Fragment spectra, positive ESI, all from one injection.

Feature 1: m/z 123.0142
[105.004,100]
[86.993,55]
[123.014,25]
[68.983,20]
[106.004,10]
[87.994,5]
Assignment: Losses from the precursor: H2O to 105.004, 2 H2O to 86.993, 3 H2O to 68.983. RT 0.6 min.

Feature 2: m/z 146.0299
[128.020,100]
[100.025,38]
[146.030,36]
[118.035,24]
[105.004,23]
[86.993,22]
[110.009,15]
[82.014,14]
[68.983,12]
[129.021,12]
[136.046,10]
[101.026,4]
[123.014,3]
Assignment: Reads as magnesium adduct ion (MgC3H8NO4+). RT 0.6 min.

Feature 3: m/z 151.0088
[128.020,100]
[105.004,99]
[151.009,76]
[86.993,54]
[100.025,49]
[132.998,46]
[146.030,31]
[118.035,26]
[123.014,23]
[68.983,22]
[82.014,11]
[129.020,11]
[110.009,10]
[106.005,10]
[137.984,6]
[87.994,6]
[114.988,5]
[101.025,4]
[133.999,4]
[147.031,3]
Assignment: Reads as magnesium adduct ion (MgC3H6NO3Na+). RT 0.6 min.

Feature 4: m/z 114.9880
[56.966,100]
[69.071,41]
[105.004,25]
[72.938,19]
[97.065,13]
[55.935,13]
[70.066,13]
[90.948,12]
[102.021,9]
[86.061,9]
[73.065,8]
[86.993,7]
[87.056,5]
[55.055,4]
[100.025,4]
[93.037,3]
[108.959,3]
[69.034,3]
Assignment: Unknown. RT 0.6 min.

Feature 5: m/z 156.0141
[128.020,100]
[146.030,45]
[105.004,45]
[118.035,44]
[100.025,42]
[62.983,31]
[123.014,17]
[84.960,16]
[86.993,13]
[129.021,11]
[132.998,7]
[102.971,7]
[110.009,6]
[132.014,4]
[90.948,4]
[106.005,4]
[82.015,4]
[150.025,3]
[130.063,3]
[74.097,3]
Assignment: Reads as magnesium adduct ion (MgC4H6NO4+). RT 0.6 min.

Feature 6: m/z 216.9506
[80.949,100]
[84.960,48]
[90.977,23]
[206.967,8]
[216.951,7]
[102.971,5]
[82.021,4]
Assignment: Likely inorganic or metal-containing ion. RT 0.6 min.

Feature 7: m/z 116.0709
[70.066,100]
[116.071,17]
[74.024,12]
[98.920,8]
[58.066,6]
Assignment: Losses from the precursor: C3H6 to 74.024, CH2O2 to 70.066. Likely formula C5H9NO2 ([M+H]+, ion C5H10NO2+). Class: Carboxylic acids and derivatives. RT 0.7 min.
Chance of each structure for C5H9NO2 [M+H]+: 41% Proline, O=C(O)C1CCCN1; 13% Allylglycine, C=CCC(N)C(=O)O; 6% 3-amino-5-methyloxolan-2-one, CC1CC(N)C(=O)O1; 40% not listed

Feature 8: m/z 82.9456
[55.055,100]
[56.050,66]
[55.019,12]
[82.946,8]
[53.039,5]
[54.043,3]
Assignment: No confident match or formula. RT 0.7 min.

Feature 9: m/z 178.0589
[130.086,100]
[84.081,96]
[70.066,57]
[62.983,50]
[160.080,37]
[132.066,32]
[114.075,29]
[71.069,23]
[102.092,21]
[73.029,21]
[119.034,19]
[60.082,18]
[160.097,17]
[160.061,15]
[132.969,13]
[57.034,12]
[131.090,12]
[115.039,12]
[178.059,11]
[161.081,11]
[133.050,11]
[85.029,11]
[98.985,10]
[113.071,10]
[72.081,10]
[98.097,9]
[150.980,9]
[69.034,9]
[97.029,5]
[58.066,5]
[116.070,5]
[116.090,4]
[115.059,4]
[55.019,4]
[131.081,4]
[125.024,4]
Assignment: Tentative composition C6H9N3NaO2+. The call may need more than this one scan. RT 0.8 min.

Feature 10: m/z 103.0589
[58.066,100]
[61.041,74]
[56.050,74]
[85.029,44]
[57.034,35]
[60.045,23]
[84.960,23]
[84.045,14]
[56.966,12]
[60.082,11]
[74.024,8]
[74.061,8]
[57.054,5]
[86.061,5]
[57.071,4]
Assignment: Unassigned. RT 0.8 min.

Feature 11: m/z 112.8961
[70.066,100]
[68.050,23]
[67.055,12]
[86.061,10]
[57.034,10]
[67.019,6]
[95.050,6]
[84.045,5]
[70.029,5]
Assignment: Not annotated. RT 0.8 min.

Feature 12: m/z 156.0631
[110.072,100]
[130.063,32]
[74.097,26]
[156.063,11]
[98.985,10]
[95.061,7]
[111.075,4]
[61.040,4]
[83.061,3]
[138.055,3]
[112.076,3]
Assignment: Tentative composition C5H11NNaO3+. RT 0.8 min.

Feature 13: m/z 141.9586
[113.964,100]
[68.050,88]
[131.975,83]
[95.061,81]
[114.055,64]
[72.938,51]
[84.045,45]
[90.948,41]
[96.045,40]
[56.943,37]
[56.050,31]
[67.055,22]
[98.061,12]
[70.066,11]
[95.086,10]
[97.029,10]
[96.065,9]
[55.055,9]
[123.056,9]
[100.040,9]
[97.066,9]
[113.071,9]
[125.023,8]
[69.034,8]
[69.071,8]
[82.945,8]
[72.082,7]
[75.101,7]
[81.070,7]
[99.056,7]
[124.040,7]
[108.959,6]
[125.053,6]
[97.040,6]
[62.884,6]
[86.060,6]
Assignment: Likely inorganic or metal-containing ion. A better scan would help confirm this. RT 0.8 min.

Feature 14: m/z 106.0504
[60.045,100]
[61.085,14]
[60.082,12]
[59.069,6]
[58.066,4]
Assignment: Losses from the precursor: CH2O2 to 60.045. [M+H]+ of C3H7NO3, probably SERINE, NC(CO)C(=O)O. Class: Carboxylic acids and derivatives. RT 0.8 min.
Chance of each structure for C3H7NO3 [M+H]+: 81% SERINE, NC(CO)C(=O)O; 19% not listed

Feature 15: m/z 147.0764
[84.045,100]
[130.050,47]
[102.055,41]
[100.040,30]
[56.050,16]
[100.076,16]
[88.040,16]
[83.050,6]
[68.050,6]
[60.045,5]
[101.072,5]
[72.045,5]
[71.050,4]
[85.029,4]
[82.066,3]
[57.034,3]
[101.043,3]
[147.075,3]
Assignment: Losses from the precursor: NH3 to 130.050, CH3NO to 102.055. [M+H]+ of C5H10N2O3, probably Glutamine, NC(=O)CCC(N)C(=O)O. Class: Carboxylic acids and derivatives. RT 0.8 min.
Chance of each structure for C5H10N2O3 [M+H]+: 85% Glutamine, NC(=O)CCC(N)C(=O)O; 15% not listed

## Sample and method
Species: Equus caballus
Health: equine metabolic syndrome
Material: blood plasma
Method: dd-MS2 acquisition
Data set: Metabolomics Workbench ST000244 - GNPS - Metabolomic Diagnosis in Horse
